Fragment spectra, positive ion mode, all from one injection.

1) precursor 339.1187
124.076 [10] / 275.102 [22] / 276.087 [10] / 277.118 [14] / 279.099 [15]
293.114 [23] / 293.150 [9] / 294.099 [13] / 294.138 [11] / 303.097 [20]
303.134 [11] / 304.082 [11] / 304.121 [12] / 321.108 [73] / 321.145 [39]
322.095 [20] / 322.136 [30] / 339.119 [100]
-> Likely formula C15H18N2O7 ([M+H]+, ion C15H19N2O7+). (p = 0.85). Retention time: 100 s.
Peak formulas, by exact mass: 339.119 precursor | 321.108 C15H17N2O6+ (loss of H2O) | 304.082 C15H14NO6+ (loss of H2O + NH3) | 303.097 C15H15N2O5+ (loss of 2 H2O) | 293.114 C14H17N2O5+ (loss of CH2O2) | 277.118 C14H17N2O4+ (loss of CH2O3) | 276.087 C14H14NO5+ (loss of CH5NO2) | 275.102 C14H15N2O4+ (loss of CH2O2 + H2O) | 124.076 C7H10NO+

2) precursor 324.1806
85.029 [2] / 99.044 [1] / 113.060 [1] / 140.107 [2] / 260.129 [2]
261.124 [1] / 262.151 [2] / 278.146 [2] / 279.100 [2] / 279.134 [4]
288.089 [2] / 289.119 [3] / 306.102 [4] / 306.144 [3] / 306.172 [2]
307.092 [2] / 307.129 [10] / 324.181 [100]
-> Tentative composition C17H26NO5+. This scan alone may not settle the call. Retention time: 100 s.

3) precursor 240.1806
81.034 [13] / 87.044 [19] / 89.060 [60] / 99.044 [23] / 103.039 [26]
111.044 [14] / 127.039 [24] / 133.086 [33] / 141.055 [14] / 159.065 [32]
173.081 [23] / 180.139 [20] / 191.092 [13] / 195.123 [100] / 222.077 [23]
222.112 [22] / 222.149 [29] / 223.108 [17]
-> Likely formula C10H22O5 ([M+NH4]+, ion C10H26NO5+). This scan alone may not settle the call. (p = 0.85). Retention time: 108 s.
Peak formulas, by exact mass: 195.123 C8H19O5+ (loss of C2H7N) | 111.044 C6H7O2+ (loss of C4H19NO3) | 103.039 C4H7O3+ (loss of C6H19NO2) | 99.044 C5H7O2+ (loss of C5H19NO3) | 89.060 C4H9O2+ (loss of C6H17NO3) | 87.044 C4H7O2+ (loss of C6H19NO3) | 81.034 C5H5O+ (loss of C5H21NO4)

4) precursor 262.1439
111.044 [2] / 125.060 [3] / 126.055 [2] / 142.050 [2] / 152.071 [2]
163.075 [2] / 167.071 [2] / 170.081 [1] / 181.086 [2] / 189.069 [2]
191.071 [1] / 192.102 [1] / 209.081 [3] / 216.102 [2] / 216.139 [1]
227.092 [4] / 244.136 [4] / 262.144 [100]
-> Tentative composition C15H20NO3+. (p = 0.76). Retention time: 108 s.
Peak formulas, by exact mass: 262.144 precursor | 216.139 C14H18NO+ (loss of CH2O2) | 216.102 C13H14NO2+ (loss of C2H6O) | 192.102 C11H14NO2+ (loss of C4H6O) | 191.071 C11H11O3+ (loss of C4H9N) | 181.086 C10H13O3+ (loss of C5H7N) | 170.081 C8H12NO3+ (loss of C7H8) | 167.071 C9H11O3+ (loss of C6H9N) | 163.075 C10H11O2+ (loss of C5H9NO) | 152.071 C8H10NO2+ (loss of C7H10O) | 142.050 C6H8NO3+ (loss of C9H12) | 126.055 C6H8NO2+ (loss of C9H12O) | 125.060 C7H9O2+ (loss of C8H11NO) | 111.044 C6H7O2+ (loss of C9H13NO)

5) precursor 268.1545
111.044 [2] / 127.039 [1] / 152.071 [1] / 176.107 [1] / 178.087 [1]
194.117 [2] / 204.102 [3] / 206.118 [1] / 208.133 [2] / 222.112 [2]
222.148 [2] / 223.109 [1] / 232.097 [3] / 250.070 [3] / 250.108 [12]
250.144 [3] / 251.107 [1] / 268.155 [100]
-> Composition C14H22NO4+; not identified further. Retention time: 106 s.

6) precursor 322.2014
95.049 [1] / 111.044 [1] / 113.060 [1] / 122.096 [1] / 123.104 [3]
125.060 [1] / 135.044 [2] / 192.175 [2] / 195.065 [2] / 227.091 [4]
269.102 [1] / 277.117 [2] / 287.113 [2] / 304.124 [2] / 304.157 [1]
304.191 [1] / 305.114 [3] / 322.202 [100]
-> Tentative composition C18H28NO4+. (p = 0.80). Retention time: 116 s.
Peak formulas, by exact mass: 322.202 precursor | 304.191 C18H26NO3+ (loss of H2O) | 195.065 C10H11O4+ (loss of C8H17N) | 192.175 C13H22N+ (loss of C5H6O4) | 135.044 C8H7O2+ (loss of C10H21NO2) | 125.060 C7H9O2+ (loss of C11H19NO2) | 122.096 C8H12N+ | 113.060 C6H9O2+ | 111.044 C6H7O2+ | 95.049 C6H7O+

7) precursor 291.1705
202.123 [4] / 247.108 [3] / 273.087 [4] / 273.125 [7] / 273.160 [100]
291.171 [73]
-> Tentatively Procaterol, CCC(NC(C)C)C(O)c1ccc(O)c2nc(O)ccc12 or a related isomer (C16H22N2O3, [M+H]+). (p = 0.62). Retention time: 117 s.
Possible structures for C16H22N2O3 [M+H]+ (probability): Procaterol, CCC(NC(C)C)C(O)c1ccc(O)c2nc(O)ccc12 0.39 | CC1CC23NC4CCN2C(=O)CCC32C(CC(=O)C42)C1O (in silico) 0.03 | something else 0.58
Peak formulas, by exact mass: 291.171 precursor | 273.160 C16H21N2O2+ (loss of H2O)

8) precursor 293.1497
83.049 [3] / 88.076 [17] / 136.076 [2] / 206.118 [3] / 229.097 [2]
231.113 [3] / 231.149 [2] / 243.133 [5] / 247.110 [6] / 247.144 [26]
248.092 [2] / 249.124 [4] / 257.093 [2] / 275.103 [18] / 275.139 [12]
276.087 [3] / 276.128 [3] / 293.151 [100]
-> Tentative composition C15H21N2O4+. (p = 0.75). Retention time: 105 s.
Peak formulas, by exact mass: 293.151 precursor | 275.139 C15H19N2O3+ (loss of H2O) | 249.124 C13H17N2O3+ (loss of C2H4O) | 248.092 C13H14NO4+ (loss of C2H7N) | 247.144 C14H19N2O2+ (loss of CH2O2) | 243.133 C11H19N2O4+ (loss of C4H2) | 231.149 C14H19N2O+ (loss of CH2O3) | 231.113 C13H15N2O2+ (loss of C2H6O2) | 229.097 C13H13N2O2+ (loss of C2H8O2) | 206.118 C12H16NO2+ (loss of C3H5NO2) | 136.076 C8H10NO+ (loss of C7H11NO3) | 88.076 C4H10NO+ | 83.049 C5H7O+

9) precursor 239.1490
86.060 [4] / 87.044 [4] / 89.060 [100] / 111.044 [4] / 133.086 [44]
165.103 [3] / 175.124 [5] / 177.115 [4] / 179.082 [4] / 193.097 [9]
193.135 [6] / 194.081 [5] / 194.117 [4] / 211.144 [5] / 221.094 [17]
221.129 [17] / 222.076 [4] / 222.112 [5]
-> By mass alone: 133.086 C6H13O3+, 89.060 C4H9O2+. Often a marker: 133.086 (polyethylene glycol unit), 89.060 (polyethylene glycol unit); isomers are possible. Ranked ion formulas (unconfirmed): C10H23O6+ (score 0.21, explains 35%). Retention time: 116 s.

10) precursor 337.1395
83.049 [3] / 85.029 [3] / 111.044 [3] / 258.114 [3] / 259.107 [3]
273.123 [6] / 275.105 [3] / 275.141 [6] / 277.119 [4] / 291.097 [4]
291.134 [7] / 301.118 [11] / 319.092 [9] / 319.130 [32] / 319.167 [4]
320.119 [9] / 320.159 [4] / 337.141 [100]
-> Likely formula C16H20N2O6 ([M+H]+, ion C16H21N2O6+). (p = 0.77). Retention time: 103 s.
Peak formulas, by exact mass: 337.141 precursor | 319.130 C16H19N2O5+ (loss of H2O) | 301.118 C16H17N2O4+ (loss of 2 H2O) | 291.134 C15H19N2O4+ (loss of CH2O2) | 291.097 C14H15N2O5+ (loss of C2H6O) | 277.119 C14H17N2O4+ (loss of C2H4O2) | 273.123 C15H17N2O3+ (loss of CH2O2 + H2O) | 259.107 C14H15N2O3+ (loss of C2H6O3) | 111.044 C6H7O2+ | 85.029 C4H5O2+ | 83.049 C5H7O+

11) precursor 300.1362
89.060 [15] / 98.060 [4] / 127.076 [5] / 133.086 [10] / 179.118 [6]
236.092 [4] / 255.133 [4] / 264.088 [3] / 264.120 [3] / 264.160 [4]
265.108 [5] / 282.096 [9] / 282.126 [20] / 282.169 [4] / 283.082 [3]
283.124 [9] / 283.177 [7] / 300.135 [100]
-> Tentative composition C15H23ClNO3+. (p = 0.56). Retention time: 118 s.
Peak formulas, by exact mass: 300.135 precursor | 282.126 C15H21ClNO2+ (loss of H2O) | 264.160 C15H22NO3+ (loss of HCl) | 127.076 C7H11O2+ (loss of C8H12ClNO) | 98.060 C5H8NO+

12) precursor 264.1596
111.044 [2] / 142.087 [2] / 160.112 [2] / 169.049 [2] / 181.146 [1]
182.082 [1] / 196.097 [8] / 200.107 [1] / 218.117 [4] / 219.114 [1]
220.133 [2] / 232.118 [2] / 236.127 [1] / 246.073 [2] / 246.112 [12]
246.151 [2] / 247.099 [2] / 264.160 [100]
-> Composition C15H22NO3+; not identified further. (p = 1.00). Retention time: 107 s.
Peak formulas, by exact mass: 264.160 precursor | 236.127 C13H18NO3+ (loss of C2H4) | 220.133 C13H18NO2+ (loss of C2H4O) | 218.117 C13H16NO2+ (loss of C2H6O) | 200.107 C13H14NO+ (loss of C2H8O2) | 196.097 C10H14NO3+ (loss of C5H8) | 182.082 C9H12NO3+ (loss of C6H10) | 160.112 C11H14N+ (loss of C4H8O3) | 142.087 C7H12NO2+ (loss of C8H10O) | 111.044 C6H7O2+ (loss of C9H15NO)

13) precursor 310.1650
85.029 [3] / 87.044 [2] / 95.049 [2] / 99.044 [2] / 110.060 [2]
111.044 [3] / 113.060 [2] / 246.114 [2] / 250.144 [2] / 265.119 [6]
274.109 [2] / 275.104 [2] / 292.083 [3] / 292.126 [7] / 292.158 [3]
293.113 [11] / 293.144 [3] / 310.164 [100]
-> Composition C16H24NO5+; not identified further. Another ion of the same compound would help confirm this. (p = 0.94). Retention time: 99 s.
Peak formulas, by exact mass: 310.164 precursor | 250.144 C14H20NO3+ (loss of C2H4O2) | 113.060 C6H9O2+ (loss of C10H15NO3) | 111.044 C6H7O2+ (loss of C10H17NO3) | 110.060 C6H8NO+ | 99.044 C5H7O2+ | 95.049 C6H7O+ | 87.044 C4H7O2+ | 85.029 C4H5O2+

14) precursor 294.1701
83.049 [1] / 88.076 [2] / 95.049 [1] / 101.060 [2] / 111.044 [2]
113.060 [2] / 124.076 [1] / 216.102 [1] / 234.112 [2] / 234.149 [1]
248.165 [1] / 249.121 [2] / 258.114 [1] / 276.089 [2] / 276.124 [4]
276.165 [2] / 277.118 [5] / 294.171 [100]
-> Tentative composition C16H24NO4+. (p = 0.89). Retention time: 111 s.
Peak formulas, by exact mass: 294.171 precursor | 248.165 C15H22NO2+ (loss of CH2O2) | 234.149 C14H20NO2+ (loss of C2H4O2) | 234.112 C13H16NO3+ (loss of C3H8O) | 216.102 C13H14NO2+ (loss of C3H10O2) | 124.076 C7H10NO+ (loss of C9H14O3) | 113.060 C6H9O2+ (loss of C10H15NO2) | 111.044 C6H7O2+ (loss of C10H17NO2) | 101.060 C5H9O2+ (loss of C11H15NO2) | 95.049 C6H7O+ (loss of C10H17NO3) | 88.076 C4H10NO+ | 83.049 C5H7O+

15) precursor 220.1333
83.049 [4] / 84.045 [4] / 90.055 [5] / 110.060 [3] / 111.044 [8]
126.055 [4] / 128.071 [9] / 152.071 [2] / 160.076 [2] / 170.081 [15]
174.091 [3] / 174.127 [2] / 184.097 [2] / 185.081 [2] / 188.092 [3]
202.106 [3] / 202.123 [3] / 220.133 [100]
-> Composition C13H18NO2+; not identified further. Possibly formed in the source. (p = 1.00). Retention time: 109 s.
Peak formulas, by exact mass: 220.133 precursor | 202.123 C13H16NO+ (loss of H2O) | 174.091 C11H12NO+ (loss of C2H6O) | 160.076 C10H10NO+ (loss of C3H8O) | 152.071 C8H10NO2+ (loss of C5H8) | 128.071 C6H10NO2+ (loss of C7H8) | 126.055 C6H8NO2+ (loss of C7H10) | 111.044 C6H7O2+ (loss of C7H11N) | 110.060 C6H8NO+ (loss of C7H10O) | 90.055 C3H8NO2+ (loss of C10H10) | 84.045 C4H6NO+ (loss of C9H12O) | 83.049 C5H7O+ (loss of C8H11NO)

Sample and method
Source given for the study: Ocean Environmental Samples
MS platform: Q Exactive
This injection: method: Q Exactive
Dataset: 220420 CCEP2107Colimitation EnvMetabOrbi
Keywords: Ocean
MassIVE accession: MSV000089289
